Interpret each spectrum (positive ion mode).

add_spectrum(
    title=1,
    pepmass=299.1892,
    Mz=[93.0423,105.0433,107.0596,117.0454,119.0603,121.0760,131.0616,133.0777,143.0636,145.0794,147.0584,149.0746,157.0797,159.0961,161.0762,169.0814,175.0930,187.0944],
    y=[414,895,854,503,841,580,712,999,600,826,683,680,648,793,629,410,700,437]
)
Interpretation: Small ions: 121.0760 C7H9N2+. Formula: undetermined. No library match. Retention 4.3 min.

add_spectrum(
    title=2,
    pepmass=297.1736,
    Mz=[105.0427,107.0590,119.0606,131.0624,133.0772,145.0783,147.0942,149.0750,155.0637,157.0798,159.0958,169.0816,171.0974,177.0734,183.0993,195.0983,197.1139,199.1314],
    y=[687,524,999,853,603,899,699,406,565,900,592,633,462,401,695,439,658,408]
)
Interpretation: Small ions: 119.0606 C7H7N2+. Formula: undetermined. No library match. Retention 4.2 min.

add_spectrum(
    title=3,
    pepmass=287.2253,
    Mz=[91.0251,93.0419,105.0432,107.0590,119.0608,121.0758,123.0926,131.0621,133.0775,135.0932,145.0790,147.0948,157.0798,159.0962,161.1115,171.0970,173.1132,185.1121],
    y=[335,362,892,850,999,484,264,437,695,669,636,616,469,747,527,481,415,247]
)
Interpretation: Small ions: 119.0608 C7H7N2+. Formula: undetermined. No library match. Retention 4.4 min.

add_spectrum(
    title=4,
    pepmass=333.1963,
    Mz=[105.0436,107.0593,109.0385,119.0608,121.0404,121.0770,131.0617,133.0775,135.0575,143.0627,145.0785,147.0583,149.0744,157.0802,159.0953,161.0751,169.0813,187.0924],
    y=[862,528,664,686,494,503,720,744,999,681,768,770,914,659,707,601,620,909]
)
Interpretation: Small ions: 119.0608 C7H7N2+. Formula: undetermined. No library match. Retention 4.3 min.

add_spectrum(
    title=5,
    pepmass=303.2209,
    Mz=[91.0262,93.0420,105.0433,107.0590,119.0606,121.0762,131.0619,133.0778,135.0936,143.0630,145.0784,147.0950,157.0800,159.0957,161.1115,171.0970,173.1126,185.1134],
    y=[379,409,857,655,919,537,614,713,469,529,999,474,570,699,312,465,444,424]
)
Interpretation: Formula: undetermined. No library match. Retention 4.5 min.

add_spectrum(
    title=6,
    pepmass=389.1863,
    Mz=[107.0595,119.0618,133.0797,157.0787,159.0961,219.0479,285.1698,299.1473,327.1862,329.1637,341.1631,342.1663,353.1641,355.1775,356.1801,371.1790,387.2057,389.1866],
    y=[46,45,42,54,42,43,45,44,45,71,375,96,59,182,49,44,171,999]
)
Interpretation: Ion formula probably C24H25N2O3+. Retention 4.4 min.

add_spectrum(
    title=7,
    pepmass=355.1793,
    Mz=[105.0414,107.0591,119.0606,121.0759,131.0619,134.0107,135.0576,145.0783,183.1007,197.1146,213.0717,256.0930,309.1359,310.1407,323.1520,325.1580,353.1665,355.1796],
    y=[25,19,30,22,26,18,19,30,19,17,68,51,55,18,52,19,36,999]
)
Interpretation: Mass differences fit CH4O to 323.1520, C2H6O to 309.1359. Small ions: 121.0759 C7H9N2+, 119.0606 C7H7N2+. Formula: undetermined. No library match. Retention 4.3 min.

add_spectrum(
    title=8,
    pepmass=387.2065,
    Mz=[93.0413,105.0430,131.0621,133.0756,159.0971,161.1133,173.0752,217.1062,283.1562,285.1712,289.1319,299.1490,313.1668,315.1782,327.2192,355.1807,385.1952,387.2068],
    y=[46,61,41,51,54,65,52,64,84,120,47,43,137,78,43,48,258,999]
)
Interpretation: Mass differences fit CH4O to 355.1807. Formula: undetermined. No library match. Retention 4.3 min.

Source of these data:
Sample origin: Sarcophyton glaucum
Mass spectrometer: maXis
Setting: marine, 5-30 m depth
Extract: dichloromethane-methanol (1:1)
Material: soft coral, dried
Method: C18 reverse phase, ESI positive, maXis
Dataset: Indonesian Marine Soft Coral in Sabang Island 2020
Keywords: Diterpenoid, Cembrane, Sabang Island
Accession: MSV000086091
